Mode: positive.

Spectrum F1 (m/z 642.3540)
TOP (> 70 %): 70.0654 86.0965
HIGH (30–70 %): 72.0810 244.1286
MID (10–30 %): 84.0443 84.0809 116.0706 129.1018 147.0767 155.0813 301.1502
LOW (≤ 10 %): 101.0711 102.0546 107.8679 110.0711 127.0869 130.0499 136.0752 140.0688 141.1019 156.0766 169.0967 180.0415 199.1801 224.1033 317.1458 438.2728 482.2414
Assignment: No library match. No formula scored well. Fragments with one fitting formula: 116.0706 C5H10NO2+, 101.0711 C4H9N2O+, 86.0965 C5H12N+, 84.0809 C5H10N+, 84.0443 C4H6NO+, 72.0810 C4H10N+, 70.0654 C4H8N+. Often a marker: 86.0965 (leucine or isoleucine immonium), 84.0809 (lysine or pipecolate immonium), 70.0654 (proline immonium); isomers are possible. Elutes at 112 s.

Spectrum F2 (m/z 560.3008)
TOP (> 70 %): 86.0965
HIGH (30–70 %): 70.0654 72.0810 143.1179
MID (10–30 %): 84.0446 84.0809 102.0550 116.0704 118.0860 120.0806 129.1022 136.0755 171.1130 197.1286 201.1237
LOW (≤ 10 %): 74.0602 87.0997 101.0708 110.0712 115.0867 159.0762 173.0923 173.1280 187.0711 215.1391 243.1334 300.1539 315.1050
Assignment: Ion formula probably C23H42N7O9+. This spectrum alone may not be enough to confirm it. Elutes at 136 s.
Peak assignments: 70.0654 C4H8N+; 72.0810 C4H10N+; 74.0602 C3H8NO+; 84.0446 C4H6NO+; 84.0809 C5H10N+; 86.0965 C5H12N+; 102.0550 C4H8NO2+; 110.0712 C5H8N3+; 116.0704 C5H10NO2+; 118.0860 C5H12NO2+; 120.0806 C8H10N+; 129.1022 C6H13N2O+; 136.0755 C8H10NO+; 143.1179 C7H15N2O+; 159.0762 C6H11N2O3+; 171.1130 C8H15N2O2+; 173.0923 C7H13N2O3+; 187.0711 C7H11N2O4+; 197.1286 C10H17N2O2+; 201.1237 C9H17N2O3+; 215.1391 C10H19N2O3+

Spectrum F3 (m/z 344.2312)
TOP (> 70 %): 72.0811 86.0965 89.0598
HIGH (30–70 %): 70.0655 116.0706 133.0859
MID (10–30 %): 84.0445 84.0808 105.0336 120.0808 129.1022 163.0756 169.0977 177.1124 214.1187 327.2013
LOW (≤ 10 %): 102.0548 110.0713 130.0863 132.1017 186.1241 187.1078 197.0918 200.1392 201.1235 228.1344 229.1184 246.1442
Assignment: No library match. No formula scored well. Fragments with one fitting formula: 120.0808 C8H10N+, 116.0706 C5H10NO2+, 102.0548 C4H8NO2+, 89.0598 C4H9O2+, 86.0965 C5H12N+, 84.0808 C5H10N+, 84.0445 C4H6NO+, 72.0811 C4H10N+, 70.0655 C4H8N+. Often a marker: 89.0598 (polyethylene glycol unit), 86.0965 (leucine or isoleucine immonium), 84.0808 (lysine or pipecolate immonium); isomers are possible. Elutes at 111 s.

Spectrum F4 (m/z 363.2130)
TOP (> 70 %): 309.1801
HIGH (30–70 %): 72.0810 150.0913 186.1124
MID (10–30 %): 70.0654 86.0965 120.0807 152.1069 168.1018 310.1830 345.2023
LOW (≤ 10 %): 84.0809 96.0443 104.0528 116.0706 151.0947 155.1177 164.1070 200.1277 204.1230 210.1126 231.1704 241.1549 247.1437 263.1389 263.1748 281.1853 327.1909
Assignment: C16H31N2O7+; most likely C16H30N2O7 as [M+H]+. No structure assigned. Elutes at 134 s.
Peak assignments: 70.0654 C4H8N+; 72.0810 C4H10N+; 84.0809 C5H10N+; 86.0965 C5H12N+; 96.0443 C5H6NO+; 116.0706 C5H10NO2+; 120.0807 C8H10N+; 150.0913 C9H12NO+; 152.1069 C9H14NO+; 155.1177 C8H15N2O+; 164.1070 C10H14NO+; 168.1018 C9H14NO2+; 186.1124 C9H16NO3+; 200.1277 C10H18NO3+; 231.1704 C11H23N2O3+; 241.1549 C12H21N2O3+; 247.1437 C14H19N2O2+; 263.1389 C14H19N2O3+; 263.1748 C15H23N2O2+; 281.1853 C15H25N2O3+ (loss of CH6O4); 309.1801 C16H25N2O4+ (loss of 3 H2O); 327.1909 C16H27N2O5+ (loss of 2 H2O); 345.2023 C16H29N2O6+ (loss of H2O)

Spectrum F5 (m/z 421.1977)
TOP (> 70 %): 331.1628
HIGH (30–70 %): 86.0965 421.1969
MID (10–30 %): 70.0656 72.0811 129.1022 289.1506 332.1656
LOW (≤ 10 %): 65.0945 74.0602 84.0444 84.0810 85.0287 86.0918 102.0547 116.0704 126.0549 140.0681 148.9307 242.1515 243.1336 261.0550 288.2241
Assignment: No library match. No formula scored well. Fragments with one fitting formula: 116.0704 C5H10NO2+, 102.0547 C4H8NO2+, 86.0965 C5H12N+, 85.0287 C4H5O2+, 84.0810 C5H10N+, 84.0444 C4H6NO+, 74.0602 C3H8NO+, 72.0811 C4H10N+, 70.0656 C4H8N+. Often a marker: 86.0965 (leucine or isoleucine immonium), 70.0656 (proline immonium); isomers are possible. Elutes at 66 s.

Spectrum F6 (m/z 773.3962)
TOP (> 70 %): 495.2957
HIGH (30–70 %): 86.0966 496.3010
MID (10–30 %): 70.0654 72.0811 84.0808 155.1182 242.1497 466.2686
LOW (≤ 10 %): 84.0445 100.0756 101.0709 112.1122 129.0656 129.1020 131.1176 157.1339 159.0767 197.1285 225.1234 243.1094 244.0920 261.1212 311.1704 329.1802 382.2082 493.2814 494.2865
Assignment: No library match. No formula scored well. Fragments with one fitting formula: 112.1122 C7H14N+, 101.0709 C4H9N2O+, 86.0966 C5H12N+, 84.0808 C5H10N+, 84.0445 C4H6NO+, 72.0811 C4H10N+, 70.0654 C4H8N+. Often a marker: 86.0966 (leucine or isoleucine immonium), 84.0808 (lysine or pipecolate immonium), 70.0654 (proline immonium); isomers are possible. Elutes at 125 s.

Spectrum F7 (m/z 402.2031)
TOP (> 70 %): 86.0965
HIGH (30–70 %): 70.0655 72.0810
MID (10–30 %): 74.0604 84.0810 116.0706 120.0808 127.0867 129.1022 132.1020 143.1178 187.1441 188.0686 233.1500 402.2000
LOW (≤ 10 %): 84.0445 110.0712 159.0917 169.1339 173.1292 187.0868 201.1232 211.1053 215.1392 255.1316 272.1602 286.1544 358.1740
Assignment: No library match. Ranked ion formulas (unconfirmed): C21H28N3O5+ 0.16. Fragments with one fitting formula: 120.0808 C8H10N+, 116.0706 C5H10NO2+, 86.0965 C5H12N+, 84.0810 C5H10N+, 84.0445 C4H6NO+, 74.0604 C3H8NO+, 72.0810 C4H10N+, 70.0655 C4H8N+. Often a marker: 86.0965 (leucine or isoleucine immonium), 84.0810 (lysine or pipecolate immonium), 70.0655 (proline immonium); isomers are possible. Elutes at 142 s.

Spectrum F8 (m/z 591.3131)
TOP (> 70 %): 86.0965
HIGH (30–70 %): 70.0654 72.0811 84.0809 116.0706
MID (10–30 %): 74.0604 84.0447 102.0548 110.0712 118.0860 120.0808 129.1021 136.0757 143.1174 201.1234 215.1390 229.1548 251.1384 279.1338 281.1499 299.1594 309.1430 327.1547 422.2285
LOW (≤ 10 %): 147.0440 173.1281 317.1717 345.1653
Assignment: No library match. No formula scored well. Fragments with one fitting formula: 120.0808 C8H10N+, 118.0860 C5H12NO2+, 116.0706 C5H10NO2+, 102.0548 C4H8NO2+, 86.0965 C5H12N+, 84.0809 C5H10N+, 84.0447 C4H6NO+, 74.0604 C3H8NO+, 72.0811 C4H10N+, 70.0654 C4H8N+. Often a marker: 120.0808 (phenylalanine immonium), 86.0965 (leucine or isoleucine immonium), 84.0809 (lysine or pipecolate immonium); isomers are possible. Elutes at 143 s.

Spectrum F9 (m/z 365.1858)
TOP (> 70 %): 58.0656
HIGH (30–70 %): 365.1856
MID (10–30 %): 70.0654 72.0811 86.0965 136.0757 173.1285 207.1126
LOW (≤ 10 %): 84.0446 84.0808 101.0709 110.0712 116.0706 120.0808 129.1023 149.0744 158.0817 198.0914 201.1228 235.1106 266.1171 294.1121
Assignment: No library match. Ranked ion formulas (unconfirmed): C22H25N2O3+ 0.47. Fragments with one fitting formula: 116.0706 C5H10NO2+, 86.0965 C5H12N+, 84.0808 C5H10N+, 84.0446 C4H6NO+, 72.0811 C4H10N+, 70.0654 C4H8N+, 58.0656 C3H8N+. Often a marker: 86.0965 (leucine or isoleucine immonium); isomers are possible. Elutes at 123 s.

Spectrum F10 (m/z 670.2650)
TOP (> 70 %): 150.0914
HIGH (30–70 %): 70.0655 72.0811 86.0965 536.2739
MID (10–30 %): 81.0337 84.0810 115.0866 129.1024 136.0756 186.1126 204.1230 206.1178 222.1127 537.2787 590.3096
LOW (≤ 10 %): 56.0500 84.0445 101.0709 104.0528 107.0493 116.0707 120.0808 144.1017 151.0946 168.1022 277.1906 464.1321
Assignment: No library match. Ranked ion formulas (unconfirmed): C26H44N3O17+ 0.16. Neutral losses: SO3 to 590.3096. Fragments with one fitting formula: 116.0707 C5H10NO2+, 115.0866 C5H11N2O+, 101.0709 C4H9N2O+, 86.0965 C5H12N+, 84.0810 C5H10N+, 72.0811 C4H10N+, 70.0655 C4H8N+. Often a marker: 86.0965 (leucine or isoleucine immonium), 84.0810 (lysine or pipecolate immonium), 70.0655 (proline immonium); isomers are possible. Elutes at 127 s.

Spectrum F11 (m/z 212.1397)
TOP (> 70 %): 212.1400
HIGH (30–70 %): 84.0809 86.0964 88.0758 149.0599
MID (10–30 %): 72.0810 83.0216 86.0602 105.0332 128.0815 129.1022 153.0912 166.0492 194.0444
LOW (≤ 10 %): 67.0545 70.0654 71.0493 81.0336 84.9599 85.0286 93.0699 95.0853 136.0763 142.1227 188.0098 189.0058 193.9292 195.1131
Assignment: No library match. Ranked ion formulas (unconfirmed): C10H18N3O2+ 0.63. Under C10H18N3O2+: fragment formulas: 195.1131 C10H15N2O2+, 153.0912 C9H13O2+, 142.1227 C8H16NO+, 136.0763 C8H10NO+, 129.1022 C6H13N2O+, 128.0815 C5H10N3O+, 105.0332 C7H5O+, 95.0853 C7H11+, 93.0699 C7H9+, 88.0758 C4H10NO+, 86.0964 C5H12N+, 86.0602 C4H8NO+, 85.0286 C4H5O2+, 84.0809 C5H10N+, 81.0336 C5H5O+, 72.0810 C4H10N+, 71.0493 C4H7O+, 70.0654 C4H8N+, 67.0545 C5H7+. Elutes at 70 s.

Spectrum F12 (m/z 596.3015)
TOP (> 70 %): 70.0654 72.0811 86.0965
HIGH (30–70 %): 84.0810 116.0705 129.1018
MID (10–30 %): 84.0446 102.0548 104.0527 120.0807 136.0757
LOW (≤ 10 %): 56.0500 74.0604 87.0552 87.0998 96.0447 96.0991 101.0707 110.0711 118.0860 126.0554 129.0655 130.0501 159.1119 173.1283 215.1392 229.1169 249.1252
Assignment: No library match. No formula scored well. Fragments with one fitting formula: 130.0501 C5H8NO3+, 129.0655 C5H9N2O2+, 120.0807 C8H10N+, 116.0705 C5H10NO2+, 102.0548 C4H8NO2+, 101.0707 C4H9N2O+, 87.0552 C3H7N2O+, 86.0965 C5H12N+, 84.0810 C5H10N+, 84.0446 C4H6NO+, 74.0604 C3H8NO+, 72.0811 C4H10N+, 70.0654 C4H8N+, 56.0500 C3H6N+. Often a marker: 120.0807 (phenylalanine immonium), 86.0965 (leucine or isoleucine immonium), 84.0810 (lysine or pipecolate immonium); isomers are possible. Elutes at 133 s.

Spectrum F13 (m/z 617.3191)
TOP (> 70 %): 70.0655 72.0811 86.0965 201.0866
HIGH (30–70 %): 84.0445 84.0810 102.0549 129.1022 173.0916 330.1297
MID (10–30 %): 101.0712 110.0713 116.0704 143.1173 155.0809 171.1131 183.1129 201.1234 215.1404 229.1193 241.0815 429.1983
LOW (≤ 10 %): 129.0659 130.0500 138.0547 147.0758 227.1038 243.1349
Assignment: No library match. No formula scored well. Fragments with one fitting formula: 147.0758 C5H11N2O3+, 130.0500 C5H8NO3+, 116.0704 C5H10NO2+, 102.0549 C4H8NO2+, 101.0712 C4H9N2O+, 86.0965 C5H12N+, 84.0810 C5H10N+, 84.0445 C4H6NO+, 72.0811 C4H10N+, 70.0655 C4H8N+. Often a marker: 86.0965 (leucine or isoleucine immonium), 84.0810 (lysine or pipecolate immonium), 84.0445 (glutamate or glutamine fragment); isomers are possible. Elutes at 114 s.

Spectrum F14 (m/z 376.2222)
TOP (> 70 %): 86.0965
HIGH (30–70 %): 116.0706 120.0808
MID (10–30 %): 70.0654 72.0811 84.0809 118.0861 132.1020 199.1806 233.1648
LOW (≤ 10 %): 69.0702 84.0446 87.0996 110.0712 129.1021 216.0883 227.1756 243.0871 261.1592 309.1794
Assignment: Ion formula probably C20H30N3O4+. This scan alone may not settle the call. Elutes at 132 s.
Peak assignments: 69.0702 C5H9+; 70.0654 C4H8N+; 72.0811 C4H10N+; 84.0446 C4H6NO+; 84.0809 C5H10N+; 86.0965 C5H12N+; 110.0712 C5H8N3+; 116.0706 C5H10NO2+; 118.0861 C5H12NO2+; 120.0808 C8H10N+; 129.1021 C6H13N2O+; 132.1020 C6H14NO2+; 199.1806 C11H23N2O+; 227.1756 C12H23N2O2+; 233.1648 C14H21N2O+; 261.1592 C15H21N2O2+; 309.1794 C16H25N2O4+ (loss of C4H5N)

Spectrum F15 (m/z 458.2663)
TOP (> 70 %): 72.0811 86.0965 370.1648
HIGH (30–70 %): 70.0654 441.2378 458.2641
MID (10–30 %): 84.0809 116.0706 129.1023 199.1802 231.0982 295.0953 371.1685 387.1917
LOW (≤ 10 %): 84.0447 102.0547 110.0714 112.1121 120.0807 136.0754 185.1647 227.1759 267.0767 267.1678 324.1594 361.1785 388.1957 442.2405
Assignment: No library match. Ranked ion formulas (unconfirmed): C25H36N3O5+ 0.30. Neutral losses: NH3 to 441.2378. Fragments with one fitting formula: 120.0807 C8H10N+, 116.0706 C5H10NO2+, 112.1121 C7H14N+, 102.0547 C4H8NO2+, 86.0965 C5H12N+, 84.0809 C5H10N+, 84.0447 C4H6NO+, 72.0811 C4H10N+, 70.0654 C4H8N+. Often a marker: 86.0965 (leucine or isoleucine immonium), 84.0809 (lysine or pipecolate immonium), 70.0654 (proline immonium); isomers are possible. Elutes at 117 s.

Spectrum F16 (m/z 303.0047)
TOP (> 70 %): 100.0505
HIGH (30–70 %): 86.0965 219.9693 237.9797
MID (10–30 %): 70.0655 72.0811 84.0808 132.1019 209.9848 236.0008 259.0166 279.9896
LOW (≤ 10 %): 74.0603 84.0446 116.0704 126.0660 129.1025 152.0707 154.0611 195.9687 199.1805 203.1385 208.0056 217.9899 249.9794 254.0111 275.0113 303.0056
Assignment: Probably not a sample metabolite as such: iron adduct ion, FeC12H11N2O4+. This scan alone may not settle the call. Elutes at 99 s.

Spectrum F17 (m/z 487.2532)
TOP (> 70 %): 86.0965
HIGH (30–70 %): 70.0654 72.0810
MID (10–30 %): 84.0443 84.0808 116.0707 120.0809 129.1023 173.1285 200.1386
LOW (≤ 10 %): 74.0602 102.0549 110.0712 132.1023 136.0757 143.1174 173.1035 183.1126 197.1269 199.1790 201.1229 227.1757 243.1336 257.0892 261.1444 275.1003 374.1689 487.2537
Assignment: Ion formula probably C25H35N4O6+. This ion alone may not settle the call. Elutes at 144 s.
Peak assignments: 70.0654 C4H8N+; 72.0810 C4H10N+; 74.0602 C3H8NO+; 84.0443 C4H6NO+; 84.0808 C5H10N+; 86.0965 C5H12N+; 102.0549 C4H8NO2+; 110.0712 C5H8N3+; 116.0707 C5H10NO2+; 120.0809 C8H10N+; 129.1023 C6H13N2O+; 132.1023 C6H14NO2+; 136.0757 C8H10NO+; 143.1174 C7H15N2O+; 173.1035 C6H13N4O2+; 173.1285 C8H17N2O2+; 197.1269 C10H17N2O2+; 199.1790 C11H23N2O+; 200.1386 C9H18N3O2+; 201.1229 C9H17N2O3+; 243.1336 C11H19N2O4+; 275.1003 C9H15N4O6+; 374.1689 C19H24N3O5+; 487.2537 C25H35N4O6+ (precursor)

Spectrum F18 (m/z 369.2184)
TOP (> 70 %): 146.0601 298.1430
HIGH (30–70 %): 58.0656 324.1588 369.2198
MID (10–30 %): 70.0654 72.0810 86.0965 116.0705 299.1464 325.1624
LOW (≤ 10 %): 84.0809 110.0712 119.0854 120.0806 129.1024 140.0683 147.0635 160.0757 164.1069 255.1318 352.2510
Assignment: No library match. Ranked ion formulas (unconfirmed): C22H29N2O3+ 0.08. Fragments with one fitting formula: 120.0806 C8H10N+, 119.0854 C9H11+, 116.0705 C5H10NO2+, 86.0965 C5H12N+, 84.0809 C5H10N+, 72.0810 C4H10N+, 70.0654 C4H8N+, 58.0656 C3H8N+. Often a marker: 86.0965 (leucine or isoleucine immonium), 70.0654 (proline immonium); isomers are possible. Elutes at 137 s.

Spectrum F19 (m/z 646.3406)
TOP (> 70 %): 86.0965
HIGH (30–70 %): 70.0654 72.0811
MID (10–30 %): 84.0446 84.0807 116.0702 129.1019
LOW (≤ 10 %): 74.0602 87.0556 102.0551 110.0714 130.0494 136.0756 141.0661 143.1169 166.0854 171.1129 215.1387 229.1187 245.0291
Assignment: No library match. No formula scored well. Fragments with one fitting formula: 130.0494 C5H8NO3+, 116.0702 C5H10NO2+, 102.0551 C4H8NO2+, 87.0556 C3H7N2O+, 86.0965 C5H12N+, 84.0807 C5H10N+, 84.0446 C4H6NO+, 74.0602 C3H8NO+, 72.0811 C4H10N+, 70.0654 C4H8N+. Often a marker: 86.0965 (leucine or isoleucine immonium), 84.0807 (lysine or pipecolate immonium), 70.0654 (proline immonium); isomers are possible. Elutes at 113 s.

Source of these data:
Sample origin: Mus musculus
Acquired on: Q Exactive
Preparation in this study: Fecal extracts; Kinetex C18 UHPLC, 9 min gradient water/acetonitrile with 0.1% formic acid; Q Exactive positive mode data-dependent MS/MS, MS1 150-1500 m/z.
Study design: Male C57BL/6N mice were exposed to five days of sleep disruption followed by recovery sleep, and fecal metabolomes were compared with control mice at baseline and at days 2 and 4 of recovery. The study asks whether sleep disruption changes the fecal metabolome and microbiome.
Method: C18 UHPLC, Q Exactive, positive mode
Strain: C57BL/6N
Material: feces
Study: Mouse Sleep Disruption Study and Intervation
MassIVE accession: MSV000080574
